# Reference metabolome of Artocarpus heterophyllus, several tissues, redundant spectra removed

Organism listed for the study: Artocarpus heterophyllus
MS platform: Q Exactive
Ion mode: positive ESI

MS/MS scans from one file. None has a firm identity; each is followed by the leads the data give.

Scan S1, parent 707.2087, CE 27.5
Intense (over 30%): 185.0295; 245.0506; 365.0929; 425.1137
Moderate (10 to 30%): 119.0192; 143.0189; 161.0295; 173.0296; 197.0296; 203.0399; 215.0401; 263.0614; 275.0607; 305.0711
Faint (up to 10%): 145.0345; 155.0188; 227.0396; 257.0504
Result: Tentative formulas, best first: C35H35N2O14+ (score 0.10, explains 86%).

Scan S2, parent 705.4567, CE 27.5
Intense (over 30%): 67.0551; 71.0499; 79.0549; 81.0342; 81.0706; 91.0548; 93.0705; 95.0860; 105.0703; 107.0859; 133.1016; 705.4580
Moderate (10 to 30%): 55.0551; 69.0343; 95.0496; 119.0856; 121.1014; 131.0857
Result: Small ions: 133.1016 C10H13+, 131.0857 C10H11+, 121.1014 C9H13+, 119.0856 C9H11+, 107.0859 C8H11+, 105.0703 C8H9+, 95.0860 C7H11+, 95.0496 C6H7O+, 93.0705 C7H9+, 91.0548 C7H7+.

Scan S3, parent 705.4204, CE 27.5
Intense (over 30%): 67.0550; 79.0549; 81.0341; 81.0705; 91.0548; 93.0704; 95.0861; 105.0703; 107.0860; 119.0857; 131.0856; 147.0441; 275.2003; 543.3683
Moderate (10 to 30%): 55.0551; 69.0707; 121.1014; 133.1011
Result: Precursor loses C6H10O5 to 543.3683. Small ions: 133.1011 C10H13+, 131.0856 C10H11+, 121.1014 C9H13+, 119.0857 C9H11+, 107.0860 C8H11+, 105.0703 C8H9+, 95.0861 C7H11+, 93.0704 C7H9+, 91.0548 C7H7+, 81.0341 C5H5O+.

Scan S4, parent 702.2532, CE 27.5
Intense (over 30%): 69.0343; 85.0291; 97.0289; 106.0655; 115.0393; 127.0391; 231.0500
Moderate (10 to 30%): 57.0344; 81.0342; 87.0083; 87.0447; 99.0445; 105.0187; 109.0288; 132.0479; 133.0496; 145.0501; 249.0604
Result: Small ions: 145.0501 C6H9O4+, 133.0496 C5H9O4+, 127.0391 C6H7O3+, 115.0393 C5H7O3+, 109.0288 C6H5O2+, 106.0655 C7H8N+, 105.0187 C3H5O4+, 99.0445 C5H7O2+, 97.0289 C5H5O2+, 87.0447 C4H7O2+, 87.0083 C3H3O3+, 85.0291 C4H5O2+.

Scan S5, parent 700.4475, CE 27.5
Intense (over 30%): 57.0708 [C4H9+]; 267.2682 [C18H35O+]; 341.3051 [C21H41O3+]
Moderate (10 to 30%): 61.0292 [C2H5O2+]; 67.0550 [C5H7+]; 71.0864 [C5H11+]; 81.0706 [C6H9+]; 83.0862 [C6H11+]; 85.0290 [C4H5O2+]; 85.1018 [C6H13+]; 91.0396 [C3H7O3+]; 95.0861 [C7H11+]; 109.1015 [C8H13+]; 163.0605 [C6H11O5+]; 359.3152 [C21H43O4+]; 700.4457 [precursor]
Faint (up to 10%): 69.0708 [C5H9+]; 97.1018 [C7H13+]
Result: Best ion formula, uncertain: C33H66NO14+.

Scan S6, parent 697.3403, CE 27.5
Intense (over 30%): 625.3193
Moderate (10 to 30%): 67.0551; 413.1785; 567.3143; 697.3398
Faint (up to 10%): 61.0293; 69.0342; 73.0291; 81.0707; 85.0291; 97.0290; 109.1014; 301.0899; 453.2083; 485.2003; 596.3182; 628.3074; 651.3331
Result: Small ions: 109.1014 C8H13+, 97.0290 C5H5O2+. Tentative formulas, best first: C42H50ClN2O5+ (score 0.21, explains 70%).

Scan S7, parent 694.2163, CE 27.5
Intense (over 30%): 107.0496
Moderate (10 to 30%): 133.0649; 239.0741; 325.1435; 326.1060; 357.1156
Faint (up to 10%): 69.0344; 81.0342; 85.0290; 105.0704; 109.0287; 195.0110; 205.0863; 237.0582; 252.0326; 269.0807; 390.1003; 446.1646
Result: Small ions: 109.0287 C6H5O2+, 107.0496 C7H7O+, 105.0704 C8H9+, 85.0290 C4H5O2+.

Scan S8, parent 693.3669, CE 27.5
Intense (over 30%): 61.0292 [C2H5O2+]; 67.0551 [C5H7+]; 81.0342 [C5H5O+]; 81.0705 [C6H9+]; 85.0290 [C4H5O2+]; 93.0704 [C7H9+]; 97.0289 [C5H5O2+]; 277.2164 [C18H29O2+]; 351.2529 [C21H35O4+]
Moderate (10 to 30%): 55.0551 [C4H7+]; 69.0343 [C4H5O+]; 79.0550 [C6H7+]; 91.0548 [C7H7+]; 97.1019 [C7H13+]; 107.0860 [C8H11+]; 151.1121 [C10H15O+]; 227.1274 [C12H19O4+]; 269.1745 [C15H25O4+]
Result: Best ion formula, uncertain: C33H57O15+.

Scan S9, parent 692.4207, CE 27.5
Intense (over 30%): 67.0550 [C5H7+]; 79.0549 [C6H7+]; 81.0706 [C6H9+]; 93.0704 [C7H9+]; 109.1016 [C8H13+]; 269.1748 [C15H25O4+]; 437.2897 [C25H41O6+]; 463.3053
Moderate (10 to 30%): 55.0551 [C4H7+]; 69.0706 [C5H9+]; 71.0499 [C4H7O+]; 91.0548 [C7H7+]; 95.0862 [C7H11+]; 107.0860 [C8H11+]; 149.1328 [C11H17+]; 229.1435 [C12H21O4+]; 423.2740 [C24H39O6+]; 495.3297
Result: Best ion formula, uncertain: C34H62NO13+.

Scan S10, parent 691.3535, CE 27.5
Intense (over 30%): 55.0551 [C4H7+]; 61.0293 [C2H5O2+]; 67.0551 [C5H7+]; 69.0342 [C4H5O+]; 79.0549 [C6H7+]; 81.0705 [C6H9+]; 85.0291 [C4H5O2+]; 91.0548 [C7H7+]; 93.0704 [C7H9+]; 95.0860 [C7H11+]; 97.0289 [C5H5O2+]; 97.0653 [C6H9O+]; 105.0702 [C8H9+]; 107.0860 [C8H11+]; 119.0858 [C9H11+]; 275.2006 [C18H27O2+]; 349.2372 [C21H33O4+]; 367.2495 [C21H35O5+]
Result: Best ion formula, uncertain: C33H55O15+.

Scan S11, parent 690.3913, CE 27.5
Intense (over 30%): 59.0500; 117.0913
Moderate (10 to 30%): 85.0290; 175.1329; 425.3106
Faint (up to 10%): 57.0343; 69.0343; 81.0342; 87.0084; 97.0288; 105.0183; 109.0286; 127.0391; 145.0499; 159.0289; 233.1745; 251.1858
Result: Small ions: 127.0391 C6H7O3+, 117.0913 C6H13O2+, 109.0286 C6H5O2+, 85.0290 C4H5O2+.

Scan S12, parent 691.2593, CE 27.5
Intense (over 30%): 135.0442 [C8H7O2+]; 191.1067 [C12H15O2+]
Moderate (10 to 30%): 67.0551 [C5H7+]; 69.0343 [C4H5O+]; 79.0549 [C6H7+]; 81.0343 [C5H5O+]; 81.0706 [C6H9+]; 85.0290 [C4H5O2+]; 97.0289 [C5H5O2+]; 105.0703 [C8H9+]; 127.0392 [C6H7O3+]; 133.0649 [C9H9O+]; 323.1472
Faint (up to 10%): 93.0704 [C7H9+]; 105.0189 [C3H5O4+]; 107.0860 [C8H11+]; 275.1998; 349.2384 [C21H33O4+]
Result: Best ion formula, uncertain: C34H43O15+.

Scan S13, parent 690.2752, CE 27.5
Intense (over 30%): 96.0449 [C5H6NO+]
Moderate (10 to 30%): 69.0343 [C4H5O+]; 85.0291 [C4H5O2+]; 87.0446 [C4H7O2+]; 97.0289 [C5H5O2+]; 115.0393 [C5H7O3+]; 133.0497 [C5H9O4+]
Faint (up to 10%): 57.0344 [C3H5O+]; 136.0758 [C8H10NO+]; 173.0598 [C11H9O2+]; 201.0547 [C12H9O3+]; 243.1017
Result: Best ion formula, uncertain: C34H44NO14+.

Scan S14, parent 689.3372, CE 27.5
Intense (over 30%): 85.0290 [C4H5O2+]; 97.0290 [C5H5O2+]; 291.1954 [C18H27O3+]; 365.2323 [C21H33O5+]
Moderate (10 to 30%): 55.0551 [C4H7+]; 61.0292 [C2H5O2+]; 67.0551 [C5H7+]; 69.0343 [C4H5O+]; 69.0707 [C5H9+]; 79.0549 [C6H7+]; 81.0341 [C5H5O+]; 81.0705 [C6H9+]; 91.0395 [C3H7O3+]; 91.0547 [C7H7+]; 93.0705 [C7H9+]; 105.0703 [C8H9+]; 127.0389 [C6H7O3+]; 273.1845 [C18H25O2+]
Result: Best ion formula, uncertain: C33H53O15+.

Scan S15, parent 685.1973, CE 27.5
Intense (over 30%): 107.0495 [C7H7O+]
Faint (up to 10%): 85.0292 [C4H5O2+]; 175.0388; 205.0496 [C11H9O4+]; 217.0496 [C12H9O4+]; 235.0595; 259.0597 [C14H11O5+]; 283.0605; 301.0700; 341.1017 [C19H17O6+]; 365.1035; 383.1123 [C21H19O7+]; 395.1121; 407.1122; 425.1222; 431.1133; 449.1238
Result: C30H37O18+; most likely C30H36O18 as [M+H]+. No structure assigned.
Chance of each structure for C30H36O18 [M+H]+: O=C(O)CC(=O)OCC1OC(c2c(O)c(C(=O)CCc3ccc(O)cc3)c(O)c(C3OC(CO)C(O)C(O)C3O)c2O)C(O)C(O)C1O (in silico) (11%); something else (89%)

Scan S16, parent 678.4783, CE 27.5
Intense (over 30%): 71.0863 [C5H11+]; 89.0603 [C4H9O2+]; 133.0861 [C6H13O3+]; 291.2314
Moderate (10 to 30%): 57.0708 [C4H9+]; 85.1018 [C6H13+]; 87.0447 [C4H7O2+]; 91.0547 [C7H7+]; 121.0650 [C8H9O+]; 177.1123 [C8H17O4+]; 247.2058 [C17H27O+]
Faint (up to 10%): 93.0704 [C7H9+]; 131.0704 [C6H11O3+]; 135.0804 [C9H11O+]; 147.0807 [C10H11O+]; 165.0908 [C10H13O2+]; 209.1175 [C12H17O3+]; 335.2576
Result: [M+NH4]+ of C35H64O11; a weak lead is CCCCCCCCCc1ccc(OCCOCCOCCOCCOCCOCCOCCOCCOCCOCCO)cc1 or something close to it.
Chance of each structure for C35H64O11 [M+NH4]+: CCCCCCCCCc1ccc(OCCOCCOCCOCCOCCOCCOCCOCCOCCOCCO)cc1 (17%); CCCCCCC(C)(C)c1ccc(OCCOCCOCCOCCOCCOCCOCCOCCOCCOCCO)cc1 (14%); CC(C)CC(C)CC(C)c1ccc(OCCOCCOCCOCCOCCOCCOCCOCCOCCOCCO)cc1 (6%); something else (63%)

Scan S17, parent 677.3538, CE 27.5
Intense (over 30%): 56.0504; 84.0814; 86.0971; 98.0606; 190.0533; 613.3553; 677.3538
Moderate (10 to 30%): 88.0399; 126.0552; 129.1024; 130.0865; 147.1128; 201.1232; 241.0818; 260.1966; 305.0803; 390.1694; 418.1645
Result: Small ions: 147.1128 C6H15N2O2+, 130.0865 C6H12NO2+, 129.1024 C6H13N2O+, 126.0552 C6H8NO2+, 98.0606 C5H8NO+, 88.0399 C3H6NO2+, 86.0971 C5H12N+.

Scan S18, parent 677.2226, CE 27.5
Intense (over 30%): 123.0443 [C7H7O2+]; 135.0442 [C8H7O2+]; 139.0390 [C7H7O3+]; 163.0390 [C9H7O3+]; 207.1016 [C12H15O3+]; 283.0602 [C16H11O5+]; 311.0905; 355.1175 [C20H19O6+]; 373.1282 [C20H21O7+]; 463.1377; 507.1649 [C28H27O9+ loss of C8H10O4]
Moderate (10 to 30%): 181.0860 [C10H13O3+]; 203.0340 [C11H7O4+]; 269.0447 [C15H9O5+]; 299.0556 [C16H11O6+]; 343.1176 [C19H19O6+]; 367.1176 [C21H19O6+]; 369.1328
Result: C36H37O13+; most likely C36H36O13 as [M+H]+. No structure assigned.

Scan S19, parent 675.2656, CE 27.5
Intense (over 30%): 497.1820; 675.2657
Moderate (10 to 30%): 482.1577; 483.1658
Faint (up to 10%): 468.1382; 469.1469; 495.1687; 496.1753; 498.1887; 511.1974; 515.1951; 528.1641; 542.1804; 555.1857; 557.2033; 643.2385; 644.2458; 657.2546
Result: Tentative formulas, best first: C34H42F2N2O8P+ (score 0.33, explains 100%).

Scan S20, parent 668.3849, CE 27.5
Intense (over 30%): 67.0550 [C5H7+]; 81.0342 [C5H5O+]; 109.1015 [C8H13+]; 229.1434 [C12H21O4+]; 267.1590 [C15H23O4+]; 421.2582
Moderate (10 to 30%): 57.0343 [C3H5O+]; 81.0705 [C6H9+]; 83.0862 [C6H11+]; 91.0546 [C7H7+]; 95.0496 [C6H7O+]; 119.0858 [C9H11+]; 173.1175 [C9H17O3+]; 193.1225 [C12H17O2+]
Faint (up to 10%): 79.0550 [C6H7+]; 93.0704 [C7H9+]; 105.0703 [C8H9+]; 403.2491
Result: C31H58NO14+; most likely C31H54O14 as [M+NH4]+. No structure assigned.

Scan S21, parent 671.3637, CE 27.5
Intense (over 30%): 67.0550 [C5H7+]; 81.0342 [C5H5O+]; 81.0706 [C6H9+]; 109.1016 [C8H13+]; 173.1175 [C9H17O3+]; 229.1434 [C12H21O4+]
Moderate (10 to 30%): 55.0551 [C4H7+]; 57.0343 [C3H5O+]; 69.0343 [C4H5O+]; 79.0549 [C6H7+]; 83.0861 [C6H11+]; 85.0291 [C4H5O2+]; 91.0548 [C7H7+]; 95.0861 [C7H11+]; 97.0289 [C5H5O2+]; 125.0962 [C8H13O+]; 127.0393 [C6H7O3+]; 173.0447 [C7H9O5+]
Result: Best ion formula, uncertain: C34H55O13+.

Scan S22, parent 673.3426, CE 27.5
Intense (over 30%): 67.0551 [C5H7+]; 69.0343 [C4H5O+]; 79.0549 [C6H7+]; 81.0342 [C5H5O+]; 81.0706 [C6H9+]; 85.0290 [C4H5O2+]; 91.0548 [C7H7+]; 93.0704 [C7H9+]; 95.0862 [C7H11+]; 97.0289 [C5H5O2+]; 105.0703 [C8H9+]; 107.0860 [C8H11+]; 127.0391 [C6H7O3+]; 133.1012 [C10H13+]; 269.1745 [C15H25O4+]; 275.2004 [C18H27O2+]; 349.2372 [C21H33O4+]; 413.2180 [C21H33O8+]
Result: Best ion formula, uncertain: C33H53O14+.

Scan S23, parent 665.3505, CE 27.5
Intense (over 30%): 665.3506 [precursor]
Moderate (10 to 30%): 130.0057; 453.2097 [C21H34NaO9+]
Faint (up to 10%): 61.0293 [C2H5O2+]; 67.0550 [C5H7+]; 69.0344 [C4H5O+]; 73.0292 [C3H5O2+]; 79.0549 [C6H7+]; 81.0705 [C6H9+]; 85.0291 [C4H5O2+]; 91.0398 [C3H7O3+]; 93.0707 [C7H9+]; 95.0861 [C7H11+]; 97.0291 [C5H5O2+]; 107.0860 [C8H11+]; 146.0002; 147.0442 [C9H7O2+]; 243.0846 [C9H16NaO6+]
Result: C33H54NaO12+; most likely C33H54O12 as [M+Na]+. No structure assigned.

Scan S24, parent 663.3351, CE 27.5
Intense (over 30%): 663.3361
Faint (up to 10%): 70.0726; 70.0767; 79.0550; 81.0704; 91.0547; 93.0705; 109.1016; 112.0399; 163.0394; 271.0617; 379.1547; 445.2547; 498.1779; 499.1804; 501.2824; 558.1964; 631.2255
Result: Best ion formula, uncertain: C33H52NaO12+.

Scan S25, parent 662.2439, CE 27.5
Intense (over 30%): 112.0396 [C5H6NO2+]; 185.0597 [C12H9O2+]; 227.1065 [C15H15O2+]; 338.1385 [C20H20NO4+]
Moderate (10 to 30%): 85.0290 [C4H5O2+]; 105.0704 [C8H9+]; 119.0493 [C8H7O+]; 129.0700 [C10H9+]; 134.0727 [C9H10O+•]; 152.0708 [C8H10NO2+]
Faint (up to 10%): 91.0547 [C7H7+]; 95.0495; 97.0288 [C5H5O2+]; 127.0390; 133.0648 [C9H9O+]; 141.0700 [C11H9+]; 199.0757 [C13H11O2+]
Result: Best ion formula, uncertain: C32H40NO14+.
